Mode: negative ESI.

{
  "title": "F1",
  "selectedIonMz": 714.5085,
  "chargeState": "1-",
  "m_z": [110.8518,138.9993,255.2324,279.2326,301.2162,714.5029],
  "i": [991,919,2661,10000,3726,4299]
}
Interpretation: C39H73NO8P-; most likely C39H74NO8P as [M-H]-. No structure assigned. Class: Glycerophospholipids. Estimated probability 0.98. Retention 1110 s. Energy setting: 25.
Annotated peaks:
  255.2324 C16H31O2-
  279.2326 C18H31O2-
  301.2162 C20H29O2-
  714.5029 C39H73NO8P- precursor

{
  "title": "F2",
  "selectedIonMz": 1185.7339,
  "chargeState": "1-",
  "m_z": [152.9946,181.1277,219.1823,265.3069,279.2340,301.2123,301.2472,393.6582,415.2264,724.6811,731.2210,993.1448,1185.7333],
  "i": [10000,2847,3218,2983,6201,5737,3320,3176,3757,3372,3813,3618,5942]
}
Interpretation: Best ion formula, uncertain: C63H111O16P2-. A better scan would help confirm this. Retention 1104 s. Energy setting: 25.

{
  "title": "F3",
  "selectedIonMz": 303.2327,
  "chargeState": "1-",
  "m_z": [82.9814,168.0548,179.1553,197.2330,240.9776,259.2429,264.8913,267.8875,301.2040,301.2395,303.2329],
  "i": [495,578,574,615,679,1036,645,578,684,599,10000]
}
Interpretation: Composition C20H31O2-; not identified further. A better scan would help confirm this. Retention 1097 s. Energy setting: 25.

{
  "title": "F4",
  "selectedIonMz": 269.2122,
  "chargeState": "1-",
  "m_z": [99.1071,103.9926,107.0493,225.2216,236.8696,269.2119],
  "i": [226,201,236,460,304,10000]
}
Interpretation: Composition C16H29O3-; not identified further. Retention 1101 s. Energy setting: 25.

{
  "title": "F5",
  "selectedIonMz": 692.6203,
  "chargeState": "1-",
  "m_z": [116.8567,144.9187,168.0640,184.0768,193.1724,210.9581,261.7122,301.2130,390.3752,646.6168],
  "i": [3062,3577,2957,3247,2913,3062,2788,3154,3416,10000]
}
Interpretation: Composition C43H82NO5-; not identified further. Much of the strong signal is not assigned to this ion. Retention 1092 s. Energy setting: 25.

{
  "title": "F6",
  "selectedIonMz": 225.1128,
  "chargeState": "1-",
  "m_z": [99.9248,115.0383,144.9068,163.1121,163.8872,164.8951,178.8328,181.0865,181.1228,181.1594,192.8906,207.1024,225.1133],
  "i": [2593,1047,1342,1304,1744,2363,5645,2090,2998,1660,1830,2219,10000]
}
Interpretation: Neutral losses: H2O to 207.1024, CO2 to 181.1228. The spectrum may be mixed. Retention 1108 s. Energy setting: 25.

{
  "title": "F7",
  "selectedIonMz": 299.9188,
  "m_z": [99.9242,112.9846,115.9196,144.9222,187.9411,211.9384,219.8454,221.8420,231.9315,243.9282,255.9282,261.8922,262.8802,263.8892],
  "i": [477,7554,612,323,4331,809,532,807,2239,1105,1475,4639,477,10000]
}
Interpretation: Likely inorganic or metal-containing ion. Estimated probability 0.80. Retention 1103 s. Energy setting: 25.

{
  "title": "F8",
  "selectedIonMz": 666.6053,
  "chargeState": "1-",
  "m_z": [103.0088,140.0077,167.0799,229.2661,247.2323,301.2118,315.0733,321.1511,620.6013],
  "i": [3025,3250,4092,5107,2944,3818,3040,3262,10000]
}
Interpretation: Best ion formula, uncertain: C41H80NO5-. Retention 1093 s. Energy setting: 25.

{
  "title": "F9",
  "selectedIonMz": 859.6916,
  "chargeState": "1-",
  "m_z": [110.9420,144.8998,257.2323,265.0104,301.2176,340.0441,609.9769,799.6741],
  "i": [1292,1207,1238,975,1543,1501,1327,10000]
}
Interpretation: Best ion formula, uncertain: C48H96N2O8P-. Retention 1110 s. Energy setting: 25.

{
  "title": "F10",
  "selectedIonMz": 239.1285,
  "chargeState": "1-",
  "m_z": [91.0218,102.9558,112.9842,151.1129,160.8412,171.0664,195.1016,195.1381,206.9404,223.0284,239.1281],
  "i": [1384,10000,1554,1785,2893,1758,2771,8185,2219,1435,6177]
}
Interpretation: Neutral losses: CO2 to 195.1381. The spectrum may be mixed. Retention 1086 s. Energy setting: 25.

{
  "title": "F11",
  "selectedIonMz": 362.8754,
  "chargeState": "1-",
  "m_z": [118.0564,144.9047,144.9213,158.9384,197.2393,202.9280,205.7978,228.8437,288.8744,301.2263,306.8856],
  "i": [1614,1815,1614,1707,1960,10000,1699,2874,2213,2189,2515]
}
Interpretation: Likely inorganic or metal-containing ion. Estimated probability 0.65. Retention 1086 s. Energy setting: 25.

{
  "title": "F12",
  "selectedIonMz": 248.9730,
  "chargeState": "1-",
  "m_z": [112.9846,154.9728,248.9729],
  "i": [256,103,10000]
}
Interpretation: Likely inorganic or metal-containing ion. A better scan would help confirm this. Estimated probability 0.78. Retention 1087 s. Energy setting: 25.

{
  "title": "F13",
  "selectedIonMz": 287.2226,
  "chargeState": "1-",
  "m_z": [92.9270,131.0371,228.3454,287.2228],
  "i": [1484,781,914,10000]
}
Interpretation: Best ion formula, uncertain: C16H31O4-. Another ion of the same compound would help confirm this. Retention 1104 s. Energy setting: 25.

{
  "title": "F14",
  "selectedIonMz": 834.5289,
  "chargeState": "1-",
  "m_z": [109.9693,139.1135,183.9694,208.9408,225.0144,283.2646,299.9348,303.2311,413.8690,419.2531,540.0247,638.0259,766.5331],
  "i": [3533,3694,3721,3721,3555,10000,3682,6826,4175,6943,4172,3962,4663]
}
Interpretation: Best ion formula, uncertain: C46H77NO10P-. Retention 1106 s. Energy setting: 25.

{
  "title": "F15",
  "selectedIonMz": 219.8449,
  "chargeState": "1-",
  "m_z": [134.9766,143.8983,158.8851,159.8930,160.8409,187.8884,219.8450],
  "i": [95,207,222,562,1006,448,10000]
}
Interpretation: Likely inorganic or metal-containing ion. Estimated probability 0.80. Retention 1110 s. Energy setting: 25.

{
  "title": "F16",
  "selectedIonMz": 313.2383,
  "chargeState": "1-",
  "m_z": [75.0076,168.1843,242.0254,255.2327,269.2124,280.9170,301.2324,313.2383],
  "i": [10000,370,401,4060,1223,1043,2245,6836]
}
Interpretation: C18H33O4-; most likely C18H34O4 as [M-H]-. No structure assigned. Retention 1095 s. Energy setting: 25.

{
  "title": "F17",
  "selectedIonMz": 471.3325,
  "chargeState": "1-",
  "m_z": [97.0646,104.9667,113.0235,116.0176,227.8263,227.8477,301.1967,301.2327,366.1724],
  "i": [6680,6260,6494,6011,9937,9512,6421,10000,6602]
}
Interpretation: Composition C26H47O7-; not identified further. A better scan would help confirm this. Much of the strong signal is not assigned to this ion. Retention 1085 s. Energy setting: 25.

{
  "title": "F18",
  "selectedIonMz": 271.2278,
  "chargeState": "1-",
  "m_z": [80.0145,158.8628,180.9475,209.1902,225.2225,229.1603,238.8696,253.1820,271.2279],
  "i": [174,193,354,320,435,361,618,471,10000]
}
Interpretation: Composition C16H31O3-; not identified further. A better scan would help confirm this. Retention 1095 s. Energy setting: 25.

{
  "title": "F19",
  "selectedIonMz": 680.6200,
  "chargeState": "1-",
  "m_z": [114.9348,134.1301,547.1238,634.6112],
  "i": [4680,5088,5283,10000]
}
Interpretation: Composition C42H82NO5-; not identified further. Much of the strong signal is not assigned to this ion. Retention 1090 s. Energy setting: 25.

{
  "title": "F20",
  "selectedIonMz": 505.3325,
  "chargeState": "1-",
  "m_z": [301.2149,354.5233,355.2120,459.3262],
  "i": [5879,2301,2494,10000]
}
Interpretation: Best ion formula, uncertain: C33H45O4-. Retention 1090 s. Energy setting: 25.

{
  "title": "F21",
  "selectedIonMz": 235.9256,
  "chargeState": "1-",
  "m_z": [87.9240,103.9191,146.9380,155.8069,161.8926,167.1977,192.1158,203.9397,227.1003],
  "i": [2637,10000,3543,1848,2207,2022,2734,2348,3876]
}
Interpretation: Likely inorganic or metal-containing ion. Estimated probability 0.65. The spectrum may be mixed. Retention 1084 s. Energy setting: 25.

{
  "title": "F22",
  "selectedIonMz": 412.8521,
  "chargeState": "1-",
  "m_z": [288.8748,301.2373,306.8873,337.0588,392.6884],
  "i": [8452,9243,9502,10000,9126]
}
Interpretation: Likely inorganic or metal-containing ion. A better scan would help confirm this. Estimated probability 0.78. Retention 1085 s. Energy setting: 25.

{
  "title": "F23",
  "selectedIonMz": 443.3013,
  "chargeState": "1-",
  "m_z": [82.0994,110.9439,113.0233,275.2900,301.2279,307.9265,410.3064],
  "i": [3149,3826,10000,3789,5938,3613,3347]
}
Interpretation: Best ion formula, uncertain: C24H43O7-. A better scan would help confirm this. Much of the strong signal is not assigned to this ion. Retention 1085 s. Energy setting: 25.

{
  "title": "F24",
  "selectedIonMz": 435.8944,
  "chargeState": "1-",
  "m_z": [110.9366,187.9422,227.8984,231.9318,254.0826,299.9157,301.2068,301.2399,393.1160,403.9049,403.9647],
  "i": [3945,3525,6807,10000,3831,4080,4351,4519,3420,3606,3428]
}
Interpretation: Likely inorganic or metal-containing ion. Estimated probability 0.65. Retention 1102 s. Energy setting: 25.

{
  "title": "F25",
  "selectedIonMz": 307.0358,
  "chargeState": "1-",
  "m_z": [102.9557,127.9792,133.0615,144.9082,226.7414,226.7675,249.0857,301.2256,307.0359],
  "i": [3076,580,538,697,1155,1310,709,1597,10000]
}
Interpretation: Likely inorganic or metal-containing ion. Estimated probability 0.65. Retention 1107 s. Energy setting: 25.

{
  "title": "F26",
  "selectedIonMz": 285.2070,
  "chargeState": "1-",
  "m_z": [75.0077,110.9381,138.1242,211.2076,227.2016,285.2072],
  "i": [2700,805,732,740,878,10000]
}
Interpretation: C16H29O4-; most likely C16H30O4 as [M-H]-. No structure assigned. Estimated probability 0.70. Retention 1111 s. Energy setting: 25.
Annotated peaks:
  75.0077 C2H3O3-
  227.2016 C14H27O2-
  285.2072 C16H29O4- precursor
Candidates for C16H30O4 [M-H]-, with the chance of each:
  2-tetradecanoyloxyacetic acid, CCCCCCCCCCCCCC(=O)OCC(=O)O, p=0.35
  none of these, p=0.65

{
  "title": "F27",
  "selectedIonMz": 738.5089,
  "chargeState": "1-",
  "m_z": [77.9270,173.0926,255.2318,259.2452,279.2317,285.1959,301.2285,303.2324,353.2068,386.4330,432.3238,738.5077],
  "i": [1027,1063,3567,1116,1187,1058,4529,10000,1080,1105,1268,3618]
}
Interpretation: C41H73NO8P-; most likely C41H74NO8P as [M-H]-. No structure assigned. Class: Glycerophospholipids. A better scan would help confirm this. Estimated probability 0.92. Retention 1094 s. Energy setting: 25.
Annotated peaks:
  255.2318 C16H31O2-
  279.2317 C18H31O2-
  303.2324 C20H31O2-
  432.3238 C23H47NO4P-
  738.5077 C41H73NO8P- precursor

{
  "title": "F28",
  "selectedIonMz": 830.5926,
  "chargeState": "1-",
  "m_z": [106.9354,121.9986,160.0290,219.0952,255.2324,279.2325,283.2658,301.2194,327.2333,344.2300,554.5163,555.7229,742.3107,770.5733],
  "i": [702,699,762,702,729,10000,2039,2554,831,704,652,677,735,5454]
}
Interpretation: C45H85NO10P-; most likely C44H84NO8P as [M+HCOO]-. No structure assigned. Retention 1104 s. Energy setting: 25.

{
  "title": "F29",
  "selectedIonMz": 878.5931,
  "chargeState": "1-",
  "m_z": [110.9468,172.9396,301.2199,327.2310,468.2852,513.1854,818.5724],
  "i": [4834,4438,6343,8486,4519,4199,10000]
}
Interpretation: Best ion formula, uncertain: C49H85NO10P-. A better scan would help confirm this. Retention 1097 s. Energy setting: 25.

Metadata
Organism or sample type: Mus musculus
Instrument: Thermo Q Exactive Plus Orbitrap
Preparation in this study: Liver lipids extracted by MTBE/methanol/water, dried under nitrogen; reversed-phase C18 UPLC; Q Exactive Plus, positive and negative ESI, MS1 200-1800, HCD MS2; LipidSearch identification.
Material: liver
Method: negative mode, reversed phase C18
Genotype: wild type
Treatment: 24 h fasting, no NAC
Sample: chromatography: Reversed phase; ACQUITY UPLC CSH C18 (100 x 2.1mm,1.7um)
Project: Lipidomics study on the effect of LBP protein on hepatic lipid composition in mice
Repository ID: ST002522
